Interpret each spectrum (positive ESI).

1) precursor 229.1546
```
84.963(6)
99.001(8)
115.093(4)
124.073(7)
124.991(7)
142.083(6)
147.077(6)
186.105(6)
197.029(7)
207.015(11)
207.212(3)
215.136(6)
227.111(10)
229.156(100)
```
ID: Tentative composition C11H21N2O3+. The call may need more than this one scan. It comes off at 0.5 min.

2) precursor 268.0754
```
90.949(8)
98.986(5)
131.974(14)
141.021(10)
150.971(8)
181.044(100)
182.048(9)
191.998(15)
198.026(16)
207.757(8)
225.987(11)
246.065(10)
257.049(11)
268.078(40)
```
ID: Formula candidates: C11H14N3O3S+ (score 0.49, explains 63%). It comes off at 1.7 min.

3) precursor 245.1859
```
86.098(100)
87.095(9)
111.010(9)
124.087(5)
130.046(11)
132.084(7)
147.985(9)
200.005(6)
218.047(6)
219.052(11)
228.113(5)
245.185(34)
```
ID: Formula candidates: C12H25N2O3+ (score 0.14, explains 32%). Fragments with one fitting formula: 86.098 C5H12N+. It comes off at 2.3 min.

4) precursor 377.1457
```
132.073(6)
183.106(6)
193.087(6) = C11H13O3+
201.127(8) = C14H17O+
210.973(7)
211.072(6) = C9H11N2O4+
216.070(7)
235.109(7) = C12H15N2O3+
236.059(6)
243.088(35)
257.073(6)
287.165(6)
288.983(10)
294.976(7)
297.155(6)
301.022(6)
354.052(8)
377.146(100) = C17H21N4O6+ precursor
```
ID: [M+H]+ of C17H20N4O6; best candidate, uncertain: Riboflavin, Cc1cc2nc3c(=O)[nH]c(=O)nc-3n(CC(O)C(O)C(O)CO)c2cc1C. Likely class: Pteridines and derivatives. It comes off at 2.4 min.
Possible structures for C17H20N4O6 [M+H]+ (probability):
- Riboflavin, Cc1cc2nc3c(=O)[nH]c(=O)nc-3n(CC(O)C(O)C(O)CO)c2cc1C, p=0.56
- Cc1ccc2c(nc3c(=O)[nH]c(=O)nc-3n2CC(O)C(O)C(O)CO)c1C, p=0.06
- other, p=0.38

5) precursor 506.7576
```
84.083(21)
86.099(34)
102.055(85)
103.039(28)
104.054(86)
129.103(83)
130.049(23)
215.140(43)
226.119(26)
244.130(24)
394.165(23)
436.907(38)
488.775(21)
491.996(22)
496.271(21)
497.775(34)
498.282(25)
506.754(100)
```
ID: Fragments with one fitting formula: 102.055 C4H8NO2+, 84.083 C5H10N+. It comes off at 2.6 min.

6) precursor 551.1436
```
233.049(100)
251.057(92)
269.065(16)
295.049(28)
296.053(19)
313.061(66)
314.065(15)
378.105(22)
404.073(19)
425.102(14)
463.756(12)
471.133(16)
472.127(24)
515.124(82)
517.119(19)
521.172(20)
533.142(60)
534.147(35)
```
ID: Precursor loses 2 H2O to 515.124. It comes off at 2.7 min.

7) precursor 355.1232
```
92.950(4)
111.014(5)
121.093(7)
147.060(4) = C5H11N2OS+
149.071(16) = C8H9N2O+
251.006(4)
266.124(4)
267.140(4)
268.140(5)
278.122(4)
280.108(4)
281.117(8)
282.121(21) = C16H16N3O2+ loss of C2H3NS
283.126(8)
296.139(18) = C17H18N3O2+ loss of CHNS
297.145(41)
299.143(5)
355.122(100) = C18H19N4O2S+ precursor
```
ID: Tentative composition C18H19N4O2S+. It comes off at 2.9 min.

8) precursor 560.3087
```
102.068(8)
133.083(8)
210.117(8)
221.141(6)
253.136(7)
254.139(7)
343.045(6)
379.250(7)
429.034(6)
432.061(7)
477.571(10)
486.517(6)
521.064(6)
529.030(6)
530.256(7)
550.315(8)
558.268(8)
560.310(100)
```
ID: Tentative composition C27H46NO11+. Another ion of the same compound would help confirm this. It comes off at 3.0 min.

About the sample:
Source: Homo sapiens
MS platform: maXis
Preparation in this study: Blood plasma untargeted LC-MS/MS on a maXis qTOF, positive mode.
This injection: time: 360 min after dosing; method: LC-MS/MS positive mode maXis; clinical group: after antibiotics; material: blood plasma; treatment: probe drugs (omeprazole, dextromethorphan, caffeine, midazolam)
Dataset: INN - Drug Metabolism Blood
